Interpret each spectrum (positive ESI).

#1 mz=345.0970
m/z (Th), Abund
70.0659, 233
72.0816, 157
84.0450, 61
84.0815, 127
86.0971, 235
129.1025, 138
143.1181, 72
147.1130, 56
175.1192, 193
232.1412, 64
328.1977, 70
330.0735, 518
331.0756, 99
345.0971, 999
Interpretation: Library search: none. No formula scored well. Fragments with one fitting formula: 147.1130 C6H15N2O2+, 143.1181 C7H15N2O+, 129.1025 C6H13N2O+, 86.0971 C5H12N+, 84.0815 C5H10N+, 84.0450 C4H6NO+. Commonly read as 86.0971 (leucine or isoleucine immonium), 84.0815 (lysine or pipecolate immonium), though other structures fit. RT 14.6 min.

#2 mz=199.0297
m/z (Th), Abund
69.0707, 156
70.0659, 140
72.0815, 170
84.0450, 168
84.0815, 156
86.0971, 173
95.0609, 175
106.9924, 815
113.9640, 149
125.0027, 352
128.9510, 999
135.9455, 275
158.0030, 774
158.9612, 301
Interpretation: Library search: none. No formula scored well. Fragments with one fitting formula: 95.0609 C5H7N2+, 84.0450 C4H6NO+. Commonly read as 84.0450 (glutamate or glutamine fragment), though other structures fit. RT 14.7 min.

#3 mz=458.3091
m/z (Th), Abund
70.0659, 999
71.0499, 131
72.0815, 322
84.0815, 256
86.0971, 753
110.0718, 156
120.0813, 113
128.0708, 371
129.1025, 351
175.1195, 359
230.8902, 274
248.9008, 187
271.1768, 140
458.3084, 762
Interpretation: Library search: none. No formula scored well. Fragments with one fitting formula: 129.1025 C6H13N2O+, 128.0708 C6H10NO2+, 120.0813 C8H10N+, 110.0718 C5H8N3+, 86.0971 C5H12N+. Commonly read as 110.0718 (histidine immonium), 86.0971 (leucine or isoleucine immonium), though other structures fit. RT 14.7 min.

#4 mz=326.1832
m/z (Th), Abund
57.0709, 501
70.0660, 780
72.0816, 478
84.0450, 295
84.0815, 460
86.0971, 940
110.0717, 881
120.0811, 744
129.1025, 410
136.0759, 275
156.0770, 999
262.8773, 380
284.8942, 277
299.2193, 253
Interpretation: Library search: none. No formula scored well. Fragments with one fitting formula: 156.0770 C6H10N3O2+, 136.0759 C8H10NO+, 129.1025 C6H13N2O+, 120.0811 C8H10N+, 110.0717 C5H8N3+, 86.0971 C5H12N+, 84.0450 C4H6NO+. Commonly read as 136.0759 (tyrosine immonium), 120.0811 (phenylalanine immonium), 110.0717 (histidine immonium), though other structures fit. RT 14.4 min.

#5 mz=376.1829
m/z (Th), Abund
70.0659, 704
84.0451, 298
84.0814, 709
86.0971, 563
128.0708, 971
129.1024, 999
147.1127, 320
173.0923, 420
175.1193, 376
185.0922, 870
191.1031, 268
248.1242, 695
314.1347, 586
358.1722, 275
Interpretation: C14H26N5O7+; most likely C14H25N5O7 as [M+H]+. No structure assigned. Estimated probability 0.76. RT 14.4 min.
Assigned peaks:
  70.0659 C4H8N+
  84.0451 C4H6NO+
  84.0814 C5H10N+
  86.0971 C5H12N+
  128.0708 C6H10NO2+
  129.1024 C6H13N2O+
  147.1127 C6H15N2O2+
  173.0923 C7H13N2O3+
  175.1193 C6H15N4O2+
  185.0922 C8H13N2O3+
  191.1031 C7H15N2O4+
  248.1242 C9H18N3O5+
  314.1347 C13H20N3O6+ (CH6N2O lost)
  358.1722 C14H24N5O6+ (H2O lost)

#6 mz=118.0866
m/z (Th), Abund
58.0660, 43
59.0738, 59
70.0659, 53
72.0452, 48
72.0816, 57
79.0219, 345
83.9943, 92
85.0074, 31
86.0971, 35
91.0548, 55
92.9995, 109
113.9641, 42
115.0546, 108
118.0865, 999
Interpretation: Ion formula probably C5H12NO2+. RT 14.7 min.

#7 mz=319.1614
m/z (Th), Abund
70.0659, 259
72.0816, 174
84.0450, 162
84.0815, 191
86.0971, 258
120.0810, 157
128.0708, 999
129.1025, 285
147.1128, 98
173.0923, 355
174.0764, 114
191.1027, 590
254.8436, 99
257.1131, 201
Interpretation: Tentatively NC(=O)C(N)CCC(=O)NC(CCCC(N)C(=O)O)C(=O)O or a related isomer (C12H22N4O6, [M+H]+). Class: Carboxylic acids and derivatives. Estimated probability 0.51. RT 14.7 min.
Assigned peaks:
  70.0659 C4H8N+
  72.0816 C4H10N+
  84.0450 C4H6NO+
  84.0815 C5H10N+
  86.0971 C5H12N+
  120.0810 C8H10N+
  128.0708 C6H10NO2+
  129.1025 C6H13N2O+
  147.1128 C6H15N2O2+
  173.0923 C7H13N2O3+
  174.0764 C7H12NO4+
  191.1027 C7H15N2O4+
  257.1131 C11H17N2O5+ (CH6N2O lost)
Candidates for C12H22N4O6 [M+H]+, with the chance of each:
  NC(=O)C(N)CCC(=O)NC(CCCC(N)C(=O)O)C(=O)O, p=34%
  glutamyl-meso-diaminopimelic acid, NC(=O)CCC(N)C(=O)NC(CCCC(N)C(=O)O)C(=O)O, p=7%
  other, p=59%

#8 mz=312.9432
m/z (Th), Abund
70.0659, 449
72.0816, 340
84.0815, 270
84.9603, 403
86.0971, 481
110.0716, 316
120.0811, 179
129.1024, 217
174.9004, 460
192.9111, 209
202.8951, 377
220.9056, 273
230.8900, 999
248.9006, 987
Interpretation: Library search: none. No formula scored well. Fragments with one fitting formula: 110.0716 C5H8N3+, 86.0971 C5H12N+. Commonly read as 110.0716 (histidine immonium), 86.0971 (leucine or isoleucine immonium), though other structures fit. RT 14.8 min.

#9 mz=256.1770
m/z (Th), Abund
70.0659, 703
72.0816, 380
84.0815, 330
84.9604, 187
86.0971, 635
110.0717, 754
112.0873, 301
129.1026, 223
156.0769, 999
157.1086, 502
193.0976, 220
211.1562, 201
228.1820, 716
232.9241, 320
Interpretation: Ion formula probably C11H22N5O2+. The call may need more than this one scan. Estimated probability 0.60. RT 14.7 min.
Assigned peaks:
  70.0659 C4H8N+
  72.0816 C4H10N+
  84.0815 C5H10N+
  86.0971 C5H12N+
  110.0717 C5H8N3+
  112.0873 C5H10N3+
  129.1026 C6H13N2O+
  156.0769 C6H10N3O2+
  157.1086 C6H13N4O+ (C5H9NO lost)
  211.1562 C10H19N4O+ (CH3NO lost)
  228.1820 C10H22N5O+ (CO lost)
Candidates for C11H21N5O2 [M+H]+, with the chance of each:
  NC(N)=NCCCCNC(=O)C1CCCN1C=O, p=18%
  other, p=82%

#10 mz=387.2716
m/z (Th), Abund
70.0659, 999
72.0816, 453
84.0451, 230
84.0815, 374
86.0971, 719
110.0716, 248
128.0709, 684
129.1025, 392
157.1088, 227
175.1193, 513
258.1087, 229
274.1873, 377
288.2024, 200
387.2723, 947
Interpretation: Tentatively Ile-Arg-Val, CCC(C)C(N)C(=O)NC(CCCN=C(N)N)C(=O)NC(C(=O)O)C(C)C or a related isomer (C17H34N6O4, [M+H]+). Class: Polypeptides. Estimated probability 0.51. RT 14.4 min.
Assigned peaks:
  70.0659 C4H8N+
  72.0816 C4H10N+
  84.0451 C4H6NO+
  84.0815 C5H10N+
  86.0971 C5H12N+
  110.0716 C5H8N3+
  128.0709 C6H10NO2+
  129.1025 C6H13N2O+
  157.1088 C6H13N4O+
  175.1193 C6H15N4O2+
  274.1873 C11H24N5O3+
  387.2723 C17H35N6O4+ (precursor)
Candidates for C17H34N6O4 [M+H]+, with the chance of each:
  Ile-Arg-Val, CCC(C)C(N)C(=O)NC(CCCN=C(N)N)C(=O)NC(C(=O)O)C(C)C, p=17%
  other, p=83%

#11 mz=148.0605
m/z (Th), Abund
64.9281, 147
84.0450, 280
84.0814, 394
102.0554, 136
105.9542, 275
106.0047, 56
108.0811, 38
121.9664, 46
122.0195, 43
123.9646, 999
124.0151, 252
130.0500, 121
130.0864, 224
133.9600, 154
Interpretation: The ion is C5H10NO4+. Much of the strong signal is not assigned to this ion. RT 14.8 min.

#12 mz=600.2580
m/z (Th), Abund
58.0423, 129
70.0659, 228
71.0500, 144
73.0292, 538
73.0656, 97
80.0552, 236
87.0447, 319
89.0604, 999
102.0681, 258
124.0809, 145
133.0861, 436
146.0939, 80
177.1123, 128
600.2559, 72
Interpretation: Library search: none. No formula scored well. Fragments with one fitting formula: 133.0861 C6H13O3+, 89.0604 C4H9O2+, 87.0447 C4H7O2+. Commonly read as 133.0861 (polyethylene glycol unit), 89.0604 (polyethylene glycol unit), though other structures fit. RT 14.4 min.

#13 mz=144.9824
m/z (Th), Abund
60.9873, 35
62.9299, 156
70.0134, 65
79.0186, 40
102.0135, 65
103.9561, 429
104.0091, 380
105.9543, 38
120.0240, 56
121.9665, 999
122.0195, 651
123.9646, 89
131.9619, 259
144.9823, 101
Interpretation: Reads as iron adduct ion (FeC3H7NO2+). Estimated probability 0.96. RT 14.4 min.

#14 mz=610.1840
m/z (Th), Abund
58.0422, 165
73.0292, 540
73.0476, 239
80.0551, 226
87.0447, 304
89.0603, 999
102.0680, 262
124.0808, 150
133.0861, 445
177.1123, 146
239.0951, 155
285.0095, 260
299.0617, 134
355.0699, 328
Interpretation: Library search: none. No formula scored well. Fragments with one fitting formula: 133.0861 C6H13O3+, 89.0603 C4H9O2+, 87.0447 C4H7O2+. Commonly read as 133.0861 (polyethylene glycol unit), 89.0603 (polyethylene glycol unit), though other structures fit. RT 14.4 min.

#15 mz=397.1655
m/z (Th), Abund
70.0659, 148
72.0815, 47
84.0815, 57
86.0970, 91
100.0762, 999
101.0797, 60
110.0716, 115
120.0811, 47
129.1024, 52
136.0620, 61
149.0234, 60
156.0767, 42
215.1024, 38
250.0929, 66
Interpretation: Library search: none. Tentative formulas, best first: C16H25N6O4S+ 0.10. Fragments with one fitting formula: 149.0234 C8H5O3+, 136.0620 C5H6N5+, 129.1024 C6H13N2O+, 110.0716 C5H8N3+, 100.0762 C5H10NO+, 86.0970 C5H12N+, 84.0815 C5H10N+. RT 14.3 min.

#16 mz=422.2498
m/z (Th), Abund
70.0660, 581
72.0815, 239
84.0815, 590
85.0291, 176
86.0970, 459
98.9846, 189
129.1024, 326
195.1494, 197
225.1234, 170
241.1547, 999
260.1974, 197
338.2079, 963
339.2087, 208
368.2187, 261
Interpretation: C18H36N3O8+; most likely C18H35N3O8 as [M+H]+. No structure assigned. Estimated probability 0.76. RT 14.4 min.
Assigned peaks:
  70.0660 C4H8N+
  72.0815 C4H10N+
  84.0815 C5H10N+
  85.0291 C4H5O2+
  86.0970 C5H12N+
  129.1024 C6H13N2O+
  195.1494 C11H19N2O+
  225.1234 C11H17N2O3+
  241.1547 C12H21N2O3+
  260.1974 C12H26N3O3+
  338.2079 C17H28N3O4+ (CH8O4 lost)
  368.2187 C18H30N3O5+ (3 H2O lost)

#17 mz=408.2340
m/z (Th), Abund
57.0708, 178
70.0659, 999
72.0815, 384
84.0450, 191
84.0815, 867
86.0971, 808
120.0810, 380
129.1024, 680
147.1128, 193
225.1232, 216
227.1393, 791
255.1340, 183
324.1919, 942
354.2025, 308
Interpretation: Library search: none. No formula scored well. Mass differences fit 3 H2O to 354.2025. Fragments with one fitting formula: 147.1128 C6H15N2O2+, 129.1024 C6H13N2O+, 120.0810 C8H10N+, 86.0971 C5H12N+, 84.0815 C5H10N+, 84.0450 C4H6NO+. Commonly read as 120.0810 (phenylalanine immonium), 86.0971 (leucine or isoleucine immonium), 84.0815 (lysine or pipecolate immonium), though other structures fit. RT 14.4 min.

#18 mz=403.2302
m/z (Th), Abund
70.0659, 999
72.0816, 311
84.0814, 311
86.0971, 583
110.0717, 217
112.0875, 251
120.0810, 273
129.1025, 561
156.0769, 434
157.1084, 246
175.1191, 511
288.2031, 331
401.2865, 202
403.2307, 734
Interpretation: C16H31N6O6+; most likely C16H30N6O6 as [M+H]+. No structure assigned. Estimated probability 0.75. RT 14.4 min.
Assigned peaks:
  70.0659 C4H8N+
  72.0816 C4H10N+
  84.0814 C5H10N+
  86.0971 C5H12N+
  110.0717 C5H8N3+
  112.0875 C5H10N3+
  120.0810 C8H10N+
  129.1025 C6H13N2O+
  156.0769 C6H10N3O2+
  157.1084 C6H13N4O+
  175.1191 C6H15N4O2+
  288.2031 C12H26N5O3+
  403.2307 C16H31N6O6+ (precursor)
Candidates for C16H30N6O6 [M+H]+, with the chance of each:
  Asp-Ile-Arg, CCC(C)C(NC(=O)C(N)CC(=O)O)C(=O)NC(CCCN=C(N)N)C(=O)O, p=20%
  aspartylleucylarginine, CC(C)CC(NC(=O)C(N)CC(=O)O)C(=O)NC(CCCN=C(N)N)C(=O)O, p=12%
  leucylaspartylarginine, CC(C)CC(N)C(=O)NC(CC(=O)O)C(=O)NC(CCCN=C(N)N)C(=O)O, p=6%
  isoleucylaspartylarginine, CCC(C)C(N)C(=O)NC(CC(=O)O)C(=O)NC(CCCN=C(N)N)C(=O)O, p=5%
  Arg-Ile-Asp, CCC(C)C(NC(=O)C(N)CCCN=C(N)N)C(=O)NC(CC(=O)O)C(=O)O, p=3%
  other, p=54%

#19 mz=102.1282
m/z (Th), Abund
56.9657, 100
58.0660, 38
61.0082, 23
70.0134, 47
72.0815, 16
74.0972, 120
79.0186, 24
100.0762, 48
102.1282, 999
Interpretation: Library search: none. No formula scored well. Mass differences fit C2H4 to 74.0972. RT 14.7 min.

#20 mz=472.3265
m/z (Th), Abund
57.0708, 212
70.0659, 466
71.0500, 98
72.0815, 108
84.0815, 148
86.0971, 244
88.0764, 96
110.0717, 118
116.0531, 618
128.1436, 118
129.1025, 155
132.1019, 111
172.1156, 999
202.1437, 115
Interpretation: Ion formula probably C25H46NO7+. The call may need more than this one scan. Much of the strong signal is not assigned to this ion. RT 14.4 min.

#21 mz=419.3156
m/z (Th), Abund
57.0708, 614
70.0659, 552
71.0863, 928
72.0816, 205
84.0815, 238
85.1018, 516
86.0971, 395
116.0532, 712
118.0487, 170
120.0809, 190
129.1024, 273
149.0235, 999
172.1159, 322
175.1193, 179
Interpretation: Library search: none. No formula scored well. Fragments with one fitting formula: 149.0235 C8H5O3+, 129.1024 C6H13N2O+, 120.0809 C8H10N+, 86.0971 C5H12N+, 85.1018 C6H13+. Commonly read as 149.0235 (phthalate), 120.0809 (phenylalanine immonium), 86.0971 (leucine or isoleucine immonium), though other structures fit. RT 14.3 min.

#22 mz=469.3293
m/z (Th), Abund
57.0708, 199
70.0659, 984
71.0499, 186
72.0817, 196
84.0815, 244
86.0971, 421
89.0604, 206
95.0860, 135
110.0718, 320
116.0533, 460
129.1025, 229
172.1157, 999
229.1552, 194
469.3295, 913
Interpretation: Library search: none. No formula scored well. Fragments with one fitting formula: 129.1025 C6H13N2O+, 110.0718 C5H8N3+, 95.0860 C7H11+, 86.0971 C5H12N+. Commonly read as 110.0718 (histidine immonium), 86.0971 (leucine or isoleucine immonium), though other structures fit. RT 14.6 min.

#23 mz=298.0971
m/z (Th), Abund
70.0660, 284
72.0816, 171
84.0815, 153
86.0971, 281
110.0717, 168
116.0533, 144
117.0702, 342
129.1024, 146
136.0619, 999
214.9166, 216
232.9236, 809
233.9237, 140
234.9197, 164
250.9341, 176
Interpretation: Tentatively 5'-methylthioadenosine, CSCC1OC(n2cnc3c(N)ncnc32)C(O)C1O or a related isomer (C11H15N5O3S, [M+H]+). Estimated probability 0.56. RT 14.6 min.
Assigned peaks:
  70.0660 C4H8N+
  72.0816 C4H10N+
  84.0815 C5H10N+
  86.0971 C5H12N+
  110.0717 C5H8N3+
  116.0533 C5H10NS+
  129.1024 C6H13N2O+
  136.0619 C5H6N5+
Candidates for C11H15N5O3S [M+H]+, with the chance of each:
  5'-methylthioadenosine, CSCC1OC(n2cnc3c(N)ncnc32)C(O)C1O, p=35%
  other, p=65%

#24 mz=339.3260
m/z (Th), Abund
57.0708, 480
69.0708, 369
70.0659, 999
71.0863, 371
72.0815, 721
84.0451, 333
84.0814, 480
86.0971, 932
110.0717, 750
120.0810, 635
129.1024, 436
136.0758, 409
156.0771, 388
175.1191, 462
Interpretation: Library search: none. No formula scored well. Fragments with one fitting formula: 136.0758 C8H10NO+, 129.1024 C6H13N2O+, 120.0810 C8H10N+, 110.0717 C5H8N3+, 86.0971 C5H12N+, 84.0814 C5H10N+, 84.0451 C4H6NO+. Commonly read as 136.0758 (tyrosine immonium), 120.0810 (phenylalanine immonium), 110.0717 (histidine immonium), though other structures fit. RT 14.5 min.

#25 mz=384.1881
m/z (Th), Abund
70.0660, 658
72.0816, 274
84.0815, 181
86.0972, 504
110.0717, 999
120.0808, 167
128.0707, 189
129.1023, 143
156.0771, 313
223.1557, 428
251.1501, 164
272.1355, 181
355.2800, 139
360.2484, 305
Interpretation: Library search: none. No formula scored well. Fragments with one fitting formula: 156.0771 C6H10N3O2+, 129.1023 C6H13N2O+, 128.0707 C6H10NO2+, 120.0808 C8H10N+, 110.0717 C5H8N3+. Commonly read as 120.0808 (phenylalanine immonium), 110.0717 (histidine immonium), though other structures fit. RT 14.6 min.

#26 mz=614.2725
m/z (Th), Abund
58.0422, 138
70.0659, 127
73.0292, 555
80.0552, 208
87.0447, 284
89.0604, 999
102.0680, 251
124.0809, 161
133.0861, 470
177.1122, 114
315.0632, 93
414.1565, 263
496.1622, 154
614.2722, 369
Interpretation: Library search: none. No formula scored well. Fragments with one fitting formula: 133.0861 C6H13O3+, 89.0604 C4H9O2+, 87.0447 C4H7O2+. Commonly read as 133.0861 (polyethylene glycol unit), 89.0604 (polyethylene glycol unit), though other structures fit. RT 14.5 min.

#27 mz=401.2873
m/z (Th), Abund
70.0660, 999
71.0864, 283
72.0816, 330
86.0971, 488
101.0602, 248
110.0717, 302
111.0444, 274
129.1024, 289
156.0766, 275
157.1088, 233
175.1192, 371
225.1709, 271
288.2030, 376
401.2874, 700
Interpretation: C18H37N6O4+; most likely C18H36N6O4 as [M+H]+. No structure assigned. Class: Polypeptides. Estimated probability 0.99. RT 14.7 min.
Assigned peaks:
  70.0660 C4H8N+
  71.0864 C5H11+
  72.0816 C4H10N+
  86.0971 C5H12N+
  101.0602 C5H9O2+
  110.0717 C5H8N3+
  111.0444 C6H7O2+
  129.1024 C6H13N2O+
  156.0766 C6H10N3O2+
  157.1088 C6H13N4O+
  175.1192 C6H15N4O2+
  225.1709 C11H21N4O+
  288.2030 C12H26N5O3+
  401.2874 C18H37N6O4+ (precursor)
Candidates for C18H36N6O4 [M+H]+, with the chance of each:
  Arg-Ile-Ile, CCC(C)C(NC(=O)C(NC(=O)C(N)CCCN=C(N)N)C(C)CC)C(=O)O, p=7%
  Arg-Leu-Ile, CCC(C)C(NC(=O)C(CC(C)C)NC(=O)C(N)CCCN=C(N)N)C(=O)O, p=4%
  Arg-Ile-Leu, CCC(C)C(NC(=O)C(N)CCCN=C(N)N)C(=O)NC(CC(C)C)C(=O)O, p=3%
  other, p=86%

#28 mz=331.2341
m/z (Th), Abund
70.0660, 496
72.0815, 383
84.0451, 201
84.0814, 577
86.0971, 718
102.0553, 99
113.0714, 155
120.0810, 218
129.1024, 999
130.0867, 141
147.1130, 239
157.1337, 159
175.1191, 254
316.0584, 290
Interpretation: Tentatively alanylisoleucyllysine, CCC(C)C(NC(=O)C(C)N)C(=O)NC(CCCCN)C(=O)O or a related isomer (C15H30N4O4, [M+H]+). Class: Polypeptides. Estimated probability 0.51. RT 14.8 min.
Assigned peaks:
  70.0660 C4H8N+
  72.0815 C4H10N+
  84.0451 C4H6NO+
  84.0814 C5H10N+
  86.0971 C5H12N+
  102.0553 C4H8NO2+
  113.0714 C5H9N2O+
  120.0810 C8H10N+
  129.1024 C6H13N2O+
  130.0867 C6H12NO2+
  147.1130 C6H15N2O2+
  157.1337 C8H17N2O+
  175.1191 C6H15N4O2+
Candidates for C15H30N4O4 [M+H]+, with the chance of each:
  alanylisoleucyllysine, CCC(C)C(NC(=O)C(C)N)C(=O)NC(CCCCN)C(=O)O, p=8%
  alanylleucyllysine, CC(C)CC(NC(=O)C(C)N)C(=O)NC(CCCCN)C(=O)O, p=6%
  other, p=86%

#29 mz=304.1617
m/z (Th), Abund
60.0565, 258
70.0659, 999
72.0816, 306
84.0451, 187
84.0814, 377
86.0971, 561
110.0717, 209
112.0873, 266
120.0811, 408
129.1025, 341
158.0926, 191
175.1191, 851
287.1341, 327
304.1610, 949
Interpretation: C11H22N5O5+; most likely C11H21N5O5 as [M+H]+. No structure assigned. Class: Carboxylic acids and derivatives. Estimated probability 0.74. RT 14.4 min.
Assigned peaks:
  70.0659 C4H8N+
  72.0816 C4H10N+
  84.0451 C4H6NO+
  84.0814 C5H10N+
  86.0971 C5H12N+
  110.0717 C5H8N3+
  112.0873 C5H10N3+
  120.0811 C8H10N+
  129.1025 C6H13N2O+
  158.0926 C6H12N3O2+
  175.1191 C6H15N4O2+
  304.1610 C11H22N5O5+ (precursor)

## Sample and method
Source: Streptomyces nojiriensis
MS platform: Q Exactive HF
Genome: CP071139
Material: culture extract
Genotype: wild type
Strain: JCM 3382
Title: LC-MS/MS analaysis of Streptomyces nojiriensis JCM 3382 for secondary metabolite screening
Keywords: Streptomyces nojiriensis JCM 3382, antibiotics, nojirimycin, biosynthetic gene cluster, secondary metabolism, comparative genomics
